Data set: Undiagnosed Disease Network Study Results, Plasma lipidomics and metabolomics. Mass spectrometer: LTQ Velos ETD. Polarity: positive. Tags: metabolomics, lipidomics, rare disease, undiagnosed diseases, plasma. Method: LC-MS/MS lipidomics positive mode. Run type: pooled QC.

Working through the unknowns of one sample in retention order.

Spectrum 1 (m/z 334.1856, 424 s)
95.085;38.3% [C7H11+], 97.064;88.5% [C6H9O+], 99.044;72.6% [C5H7O2+], 101.060;51.5% [C5H9O2+], 113.059;57.2% [C6H9O2+], 115.075;61.5% [C6H11O2+], 119.085;36.6% [C9H11+], 123.080;44.4% [C8H11O+], 131.071;45.5% [C6H11O3+], 169.086;43.3% [C9H13O3+], 215.128;100.0% [C11H19O4+], 241.271;52.2%, 316.188;33.4%, 316.226;31.2%
-> Likely formula C15H24O7 ([M+NH4]+, ion C15H28NO7+). This scan alone may not settle the call. (p = 0.71)

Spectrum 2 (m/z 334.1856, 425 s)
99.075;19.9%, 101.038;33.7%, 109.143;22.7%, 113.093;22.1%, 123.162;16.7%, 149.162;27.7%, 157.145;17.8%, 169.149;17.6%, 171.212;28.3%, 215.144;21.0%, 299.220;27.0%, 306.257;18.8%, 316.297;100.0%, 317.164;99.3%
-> Best ion formula, uncertain: C15H28NO7+. This scan alone may not settle the call.

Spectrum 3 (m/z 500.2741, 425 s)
145.998;2.2%, 337.274;3.6%, 439.222;13.6% [C21H37NaO6P+], 457.232;100.0% [C21H39NaO7P+], 500.277;16.1% [C23H44NNaO7P+ precursor]
-> Tentatively the lipid LPE 18:2 (C23H44NO7P, [M+Na]+). (p = 0.52)

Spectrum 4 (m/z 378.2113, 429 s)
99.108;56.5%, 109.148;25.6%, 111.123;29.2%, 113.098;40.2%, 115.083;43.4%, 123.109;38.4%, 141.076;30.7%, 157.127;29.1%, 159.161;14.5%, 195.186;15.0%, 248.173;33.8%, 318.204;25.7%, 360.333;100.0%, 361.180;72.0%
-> Best ion formula, uncertain: C17H32NO8+. This scan alone may not settle the call.

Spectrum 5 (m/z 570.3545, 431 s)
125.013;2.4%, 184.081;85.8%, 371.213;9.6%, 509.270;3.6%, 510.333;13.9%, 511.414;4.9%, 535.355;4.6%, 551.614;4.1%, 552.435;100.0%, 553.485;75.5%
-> Best ion formula, uncertain: C30H53NO7P+. This scan alone may not settle the call. Some main peaks are unassigned, so the spectrum may be mixed.

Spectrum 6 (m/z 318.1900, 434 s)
95.085;5.5% [C7H11+], 97.064;38.6% [C6H9O+], 99.044;100.0% [C5H7O2+], 101.059;13.7% [C5H9O2+], 109.064;5.2% [C7H9O+], 111.080;4.3% [C7H11O+], 113.059;5.0% [C6H9O2+], 115.075;30.5% [C6H11O2+], 123.080;5.1% [C8H11O+], 137.096;6.0% [C9H13O+], 141.090;8.8% [C8H13O2+], 145.049;4.6% [C6H9O4+], 157.086;40.5% [C8H13O3+], 169.085;5.4% [C9H13O3+]
-> Likely formula C15H24O6 ([M+NH4]+, ion C15H28NO6+). (p = 0.87).
Possible structures for C15H24O6 [M+NH4]+ (probability): CC=COC1C(C2COC(C)(C)O2)OC2OC(C)(C)OC21: 0.11 | other: 0.89

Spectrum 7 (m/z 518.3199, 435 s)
104.107;2.2%, 146.982;99.6% [C2H5NaO4P+], 313.273;72.4% [C19H37O3+], 335.255;3.3%, 459.248;100.0% [C21H41NaO7P+], 518.321;21.6% [C24H50NNaO7P+ precursor]
-> Tentatively the lipid LPC 16:0 (C24H50NO7P, [M+Na]+). (p = 0.64)

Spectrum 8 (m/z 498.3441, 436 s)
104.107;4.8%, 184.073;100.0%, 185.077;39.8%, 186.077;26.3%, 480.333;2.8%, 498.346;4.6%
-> Best ion formula, uncertain: C24H51NO7P+. The selected precursor is its M+2 isotope peak. (p = 0.86)

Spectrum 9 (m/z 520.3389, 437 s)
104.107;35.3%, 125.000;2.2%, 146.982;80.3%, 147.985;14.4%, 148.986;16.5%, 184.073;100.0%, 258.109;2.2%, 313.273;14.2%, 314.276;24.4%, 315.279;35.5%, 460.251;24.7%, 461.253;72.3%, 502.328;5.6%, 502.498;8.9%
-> Tentatively the lipid LPC 18:2 (C26H50NO7P, [M+H]+).

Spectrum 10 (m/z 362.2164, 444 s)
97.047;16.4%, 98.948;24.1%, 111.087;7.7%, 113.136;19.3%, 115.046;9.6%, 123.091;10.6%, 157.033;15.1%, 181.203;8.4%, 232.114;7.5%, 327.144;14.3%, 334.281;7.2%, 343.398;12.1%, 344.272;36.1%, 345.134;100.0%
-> Composition C17H32NO7+; not identified further. This scan alone may not settle the call. Some main peaks are unassigned, so the spectrum may be mixed.

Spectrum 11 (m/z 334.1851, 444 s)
91.054;28.6% [C7H7+], 95.085;31.8% [C7H11+], 97.064;79.6% [C6H9O+], 99.044;90.4% [C5H7O2+], 101.059;53.0% [C5H9O2+], 109.065;27.9% [C7H9O+], 109.101;29.6% [C8H13+], 113.060;66.1% [C6H9O2+], 115.075;47.2% [C6H11O2+], 123.081;39.9% [C8H11O+], 131.070;39.9% [C6H11O3+], 169.087;28.8%, 215.128;100.0% [C11H19O4+], 241.272;44.0%
-> Likely formula C15H24O7 ([M+NH4]+, ion C15H28NO7+). This scan alone may not settle the call. (p = 0.75)

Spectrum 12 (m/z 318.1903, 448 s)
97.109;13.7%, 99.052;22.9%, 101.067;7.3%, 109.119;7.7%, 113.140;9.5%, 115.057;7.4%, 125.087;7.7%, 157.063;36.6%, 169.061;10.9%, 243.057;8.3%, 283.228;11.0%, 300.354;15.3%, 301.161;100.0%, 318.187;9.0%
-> Composition C15H28NO6+; not identified further. This scan alone may not settle the call.

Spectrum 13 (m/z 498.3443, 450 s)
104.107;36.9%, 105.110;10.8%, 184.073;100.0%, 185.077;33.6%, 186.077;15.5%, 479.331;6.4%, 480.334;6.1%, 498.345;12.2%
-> Composition C24H51NO7P+; not identified further. The selected precursor is its M+2 isotope peak. (p = 0.93)

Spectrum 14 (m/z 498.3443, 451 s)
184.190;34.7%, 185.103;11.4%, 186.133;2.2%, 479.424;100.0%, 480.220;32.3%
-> Composition C24H51NO7P+; not identified further. The selected precursor is its M+2 isotope peak.

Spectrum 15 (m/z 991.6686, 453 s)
478.428;16.5%, 496.393;100.0% [C36H50N+], 497.187;3.0%, 510.412;7.1% [C30H56NO5+], 599.519;37.7%
-> Composition C48H101N2O14P2+; not identified further. This scan alone may not settle the call. (p = 0.96)

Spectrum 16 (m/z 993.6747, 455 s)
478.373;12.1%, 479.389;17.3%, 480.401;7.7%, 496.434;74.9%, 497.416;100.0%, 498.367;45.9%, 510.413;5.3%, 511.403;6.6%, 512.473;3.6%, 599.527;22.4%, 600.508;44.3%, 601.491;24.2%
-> Best ion formula, uncertain: C48H101N2O14P2+. The selected precursor is its M+2 isotope peak. (p = 0.86)

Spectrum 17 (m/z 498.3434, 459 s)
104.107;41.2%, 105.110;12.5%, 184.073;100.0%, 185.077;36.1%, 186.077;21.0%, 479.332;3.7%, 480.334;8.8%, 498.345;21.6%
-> Best ion formula, uncertain: C24H51NO7P+. The selected precursor is its M+2 isotope peak. (p = 0.63)

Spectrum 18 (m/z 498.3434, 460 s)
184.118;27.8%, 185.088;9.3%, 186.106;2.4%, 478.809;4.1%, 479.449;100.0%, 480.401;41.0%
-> Best ion formula, uncertain: C27H48NO7+. This scan alone may not settle the call. Some main peaks are unassigned, so the spectrum may be mixed.

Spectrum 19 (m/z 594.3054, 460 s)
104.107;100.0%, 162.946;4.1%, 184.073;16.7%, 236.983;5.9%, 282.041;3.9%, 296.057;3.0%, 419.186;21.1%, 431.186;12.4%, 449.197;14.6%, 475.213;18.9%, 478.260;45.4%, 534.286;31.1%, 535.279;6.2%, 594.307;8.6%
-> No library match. No formula scored well. Neutral losses: C2H4O2 to 534.286. Fragments with one fitting formula: 104.107 C5H14NO+. Commonly read as 104.107 (choline), though other structures fit.

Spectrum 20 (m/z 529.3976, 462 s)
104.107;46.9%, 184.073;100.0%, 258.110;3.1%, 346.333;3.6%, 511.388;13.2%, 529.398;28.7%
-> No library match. Ranked ion formulas (unconfirmed): C32H53N2O4+ (score 0.86, explains 89%); C25H58N2O7P+ (score 0.12, explains 96%). Top candidate: [M+H]+ of C32H52N2O4. Under C32H53N2O4+: fragment formulas: 511.388 C32H51N2O3+, 104.107 C5H14NO+. Neutral losses: H2O to 511.388.

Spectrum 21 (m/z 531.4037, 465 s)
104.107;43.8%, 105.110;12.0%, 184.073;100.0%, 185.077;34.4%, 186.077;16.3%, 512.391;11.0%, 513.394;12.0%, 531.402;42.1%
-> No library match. No formula scored well. Neutral losses: H2O to 513.394. Fragments with one fitting formula: 104.107 C5H14NO+. Commonly read as 104.107 (choline), though other structures fit.

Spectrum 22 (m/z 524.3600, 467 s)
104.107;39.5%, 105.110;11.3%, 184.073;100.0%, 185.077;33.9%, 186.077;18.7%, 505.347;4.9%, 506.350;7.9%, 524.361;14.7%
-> Best ion formula, uncertain: C26H53NO7P+. The selected precursor is its M+2 isotope peak. (p = 0.81)

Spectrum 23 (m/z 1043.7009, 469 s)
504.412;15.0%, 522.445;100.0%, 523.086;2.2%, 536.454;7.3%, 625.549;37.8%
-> Composition C52H105N2O14P2+; not identified further. This scan alone may not settle the call. Some main peaks are unassigned, so the spectrum may be mixed.

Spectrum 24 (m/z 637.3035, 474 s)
337.023;6.6% [C11H15O8P2+], 393.086;16.5% [C15H23O8P2+], 469.117;4.4% [C21H27O8P2+], 525.180;38.1% [C25H35O8P2+], 581.242;100.0% [C29H43O8P2+], 582.249;2.4%, 637.305;12.9% [C33H51O8P2+ precursor]
-> Best ion formula, uncertain: C33H51O8P2+. This ion alone may not settle the call. (p = 0.69)

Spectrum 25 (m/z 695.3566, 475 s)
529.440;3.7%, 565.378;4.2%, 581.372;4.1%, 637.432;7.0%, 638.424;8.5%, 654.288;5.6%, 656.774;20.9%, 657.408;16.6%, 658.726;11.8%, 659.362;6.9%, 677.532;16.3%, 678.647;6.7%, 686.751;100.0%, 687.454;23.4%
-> Best ion formula, uncertain: C35H57N2O8P2+. This ion alone may not settle the call. Some main peaks are unassigned, so the spectrum may be mixed.

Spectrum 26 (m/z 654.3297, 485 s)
105.948;7.5%, 220.930;6.2%, 247.903;5.9%, 265.928;6.3%, 275.817;6.5%, 305.126;6.1% [C10H27O6P2+], 310.957;6.3%, 393.081;9.2%, 449.975;8.2%, 525.172;35.3%, 553.749;9.5%, 575.888;7.2%, 581.241;100.0% [C29H43O8P2+], 637.304;36.2% [C33H51O8P2+]
-> Likely formula C33H50O8P2 ([M+NH4]+, ion C33H54NO8P2+). This scan alone may not settle the call. (p = 0.75).
Possible structures for C33H50O8P2 [M+NH4]+ (probability): CC(C)(C)c1ccc(OP2(=O)OCC3(CO2)COP(=O)(Oc2ccc(C(C)(C)C)cc2C(C)(C)C)OC3)c(C(C)(C)C)c1: 0.28 | other: 0.72

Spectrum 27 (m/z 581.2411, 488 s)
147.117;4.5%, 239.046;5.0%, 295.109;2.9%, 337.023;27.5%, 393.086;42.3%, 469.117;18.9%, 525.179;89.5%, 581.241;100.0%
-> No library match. Ranked ion formulas (unconfirmed): C30H37N4O6S+ (score 0.08, explains 100%). Neutral losses: C4H8 to 525.179.

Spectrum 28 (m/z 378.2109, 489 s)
95.085;7.2% [C7H11+], 97.065;18.4% [C6H9O+], 99.044;26.0% [C5H7O2+], 101.059;12.7% [C5H9O2+], 111.080;4.8% [C7H11O+], 113.059;9.3% [C6H9O2+], 115.075;11.4% [C6H11O2+], 123.081;14.8% [C8H11O+], 123.116;4.5% [C9H15+], 131.071;10.2% [C6H11O3+], 141.090;11.1% [C8H13O2+], 157.086;5.7% [C8H13O3+], 208.218;4.5%, 319.194;100.0%
-> Best ion formula, uncertain: C17H32NO8+. The call may need more than this one scan. (p = 0.62).
Possible structures for C17H28O8 [M+NH4]+ (probability): C(OCC(COCC1CO1)(COCC1CO1)COCC1CO1)C1CO1: 0.13 | other: 0.87

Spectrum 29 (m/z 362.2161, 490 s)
97.064;70.0% [C6H9O+], 99.044;100.0% [C5H7O2+], 101.059;44.9% [C5H9O2+], 109.101;20.0% [C8H13+], 111.080;30.9% [C7H11O+], 113.059;54.9% [C6H9O2+], 115.075;32.1% [C6H11O2+], 123.080;27.8% [C8H11O+], 131.070;21.9% [C6H11O3+], 132.138;22.9%, 141.091;18.3% [C8H13O2+], 157.085;28.3% [C8H13O3+], 303.216;75.3% [C16H31O5+], 321.227;23.9%
-> Composition C17H32NO7+; not identified further. This scan alone may not settle the call. (p = 0.95)
